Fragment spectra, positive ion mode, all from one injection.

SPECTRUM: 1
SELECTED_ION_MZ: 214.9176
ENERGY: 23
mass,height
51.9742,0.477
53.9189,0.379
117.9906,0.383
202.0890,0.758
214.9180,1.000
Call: Reads as inorganic or metal-containing ion. This scan alone may not settle the call. Retention time: 28.3 min.

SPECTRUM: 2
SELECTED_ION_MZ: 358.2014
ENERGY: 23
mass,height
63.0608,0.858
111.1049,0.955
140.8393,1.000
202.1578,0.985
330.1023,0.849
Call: Tentative composition C21H28NO4+. This scan alone may not settle the call. Retention time: 28.3 min.

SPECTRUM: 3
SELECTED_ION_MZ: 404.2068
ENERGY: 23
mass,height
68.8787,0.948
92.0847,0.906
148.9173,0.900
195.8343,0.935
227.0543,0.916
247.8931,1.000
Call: Tentative composition C22H30NO6+. Some main peaks are unassigned, so the spectrum may be mixed. Retention time: 28.3 min.

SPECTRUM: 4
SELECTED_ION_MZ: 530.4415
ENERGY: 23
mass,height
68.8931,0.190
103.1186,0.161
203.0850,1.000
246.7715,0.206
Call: Tentative composition C30H60NO6+. Retention time: 28.3 min.

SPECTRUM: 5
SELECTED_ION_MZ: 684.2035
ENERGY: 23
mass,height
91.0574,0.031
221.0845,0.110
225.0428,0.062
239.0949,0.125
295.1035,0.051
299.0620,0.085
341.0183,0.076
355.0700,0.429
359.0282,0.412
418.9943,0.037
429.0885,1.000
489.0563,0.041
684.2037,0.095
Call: Reads as siloxane background ion. Retention time: 28.3 min.

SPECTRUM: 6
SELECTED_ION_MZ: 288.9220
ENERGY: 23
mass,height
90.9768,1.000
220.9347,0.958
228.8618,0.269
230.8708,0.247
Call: Reads as inorganic or metal-containing ion. Retention time: 28.3 min.

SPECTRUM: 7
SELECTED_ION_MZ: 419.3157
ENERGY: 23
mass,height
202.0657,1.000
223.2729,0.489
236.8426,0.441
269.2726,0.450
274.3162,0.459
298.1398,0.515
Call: Tentative composition C26H43O4+. This scan alone may not settle the call. Some main peaks are unassigned, so the spectrum may be mixed. The spectrum may be mixed. Retention time: 28.3 min.

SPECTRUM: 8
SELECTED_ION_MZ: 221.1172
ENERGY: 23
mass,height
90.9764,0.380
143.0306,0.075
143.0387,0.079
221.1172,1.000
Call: Tentative composition C13H17O3+. Possibly formed in the source. The spectrum may be mixed. Retention time: 28.3 min.

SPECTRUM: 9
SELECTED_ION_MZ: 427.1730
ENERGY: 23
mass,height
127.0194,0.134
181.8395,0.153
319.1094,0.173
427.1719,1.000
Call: Tentative composition C22H28NaO7+. This ion alone may not settle the call. Retention time: 28.3 min.

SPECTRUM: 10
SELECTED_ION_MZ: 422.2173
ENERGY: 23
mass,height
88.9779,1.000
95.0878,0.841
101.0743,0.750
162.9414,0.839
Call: Tentative composition C22H32NO7+. This scan alone may not settle the call. Some main peaks are unassigned, so the spectrum may be mixed. Retention time: 28.3 min.

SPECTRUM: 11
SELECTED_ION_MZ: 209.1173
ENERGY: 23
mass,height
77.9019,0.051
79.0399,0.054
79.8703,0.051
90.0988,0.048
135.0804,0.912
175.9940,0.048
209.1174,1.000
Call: Tentative composition C12H17O3+. Retention time: 28.4 min.
Peak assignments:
  135.0804 = C9H11O+ loss of C3H6O2
  209.1174 = precursor

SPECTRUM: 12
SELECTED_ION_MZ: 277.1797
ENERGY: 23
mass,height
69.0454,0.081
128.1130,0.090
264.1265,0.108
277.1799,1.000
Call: Tentative composition C17H25O3+. This scan alone may not settle the call. Retention time: 28.4 min.

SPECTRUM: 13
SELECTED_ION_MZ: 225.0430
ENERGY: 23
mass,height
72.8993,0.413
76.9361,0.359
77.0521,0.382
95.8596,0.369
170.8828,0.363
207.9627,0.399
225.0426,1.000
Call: Reads as inorganic or metal-containing ion. The spectrum may be mixed. Retention time: 28.4 min.

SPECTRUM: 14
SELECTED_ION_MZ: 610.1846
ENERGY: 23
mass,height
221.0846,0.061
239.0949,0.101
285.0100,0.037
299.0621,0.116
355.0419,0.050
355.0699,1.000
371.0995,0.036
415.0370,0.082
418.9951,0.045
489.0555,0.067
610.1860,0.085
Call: Reads as siloxane background ion. Retention time: 28.4 min.

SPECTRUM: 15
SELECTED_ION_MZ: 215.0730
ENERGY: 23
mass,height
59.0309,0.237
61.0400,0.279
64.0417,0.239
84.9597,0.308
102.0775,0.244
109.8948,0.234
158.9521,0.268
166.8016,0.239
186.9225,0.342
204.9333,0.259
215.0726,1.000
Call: Reads as inorganic or metal-containing ion. This scan alone may not settle the call. The spectrum may be mixed. Retention time: 28.4 min.

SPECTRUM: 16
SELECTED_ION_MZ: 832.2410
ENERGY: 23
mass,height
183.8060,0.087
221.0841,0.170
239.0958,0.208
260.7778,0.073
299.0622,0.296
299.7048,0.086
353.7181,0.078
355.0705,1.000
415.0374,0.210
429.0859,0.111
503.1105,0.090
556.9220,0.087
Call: Reads as siloxane background ion. Retention time: 28.4 min.

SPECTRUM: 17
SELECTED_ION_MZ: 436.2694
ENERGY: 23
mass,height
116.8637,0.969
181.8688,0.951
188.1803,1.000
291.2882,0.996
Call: Tentative composition C24H38NO6+. Some main peaks are unassigned, so the spectrum may be mixed. Retention time: 28.4 min.

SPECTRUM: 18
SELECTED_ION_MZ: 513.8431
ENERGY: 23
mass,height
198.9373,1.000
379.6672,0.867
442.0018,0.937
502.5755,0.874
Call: Reads as inorganic or metal-containing ion. Retention time: 28.4 min.

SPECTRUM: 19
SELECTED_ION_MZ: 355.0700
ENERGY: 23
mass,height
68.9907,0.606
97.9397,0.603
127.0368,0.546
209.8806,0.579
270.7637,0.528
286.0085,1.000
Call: Reads as siloxane background ion. This scan alone may not settle the call. Retention time: 28.4 min.

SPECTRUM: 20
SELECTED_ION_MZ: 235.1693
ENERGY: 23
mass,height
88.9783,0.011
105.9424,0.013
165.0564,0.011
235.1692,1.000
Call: Composition C15H23O2+; not identified further. This scan alone may not settle the call. Retention time: 28.4 min.

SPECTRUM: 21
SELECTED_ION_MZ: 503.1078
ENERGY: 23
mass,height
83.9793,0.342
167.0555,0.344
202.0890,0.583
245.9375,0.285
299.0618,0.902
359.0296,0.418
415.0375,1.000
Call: Reads as siloxane background ion. Retention time: 28.4 min.

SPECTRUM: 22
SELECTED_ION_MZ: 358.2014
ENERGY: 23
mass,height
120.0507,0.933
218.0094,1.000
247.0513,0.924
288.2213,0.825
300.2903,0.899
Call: Tentative composition C21H28NO4+. This scan alone may not settle the call. Some main peaks are unassigned, so the spectrum may be mixed. Retention time: 28.4 min.

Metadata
Sample origin: Homo sapiens
Instrument: Thermo Orbitrap Exploris 240
Study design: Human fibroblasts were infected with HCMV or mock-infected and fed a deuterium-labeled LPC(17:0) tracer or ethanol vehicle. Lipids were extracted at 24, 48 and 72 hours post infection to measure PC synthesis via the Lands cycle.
Run details: material: cultured fibroblast cells; strain: HFF-hTERT fibroblasts; time: 72 hours post infection; treatment: mock infection
Study: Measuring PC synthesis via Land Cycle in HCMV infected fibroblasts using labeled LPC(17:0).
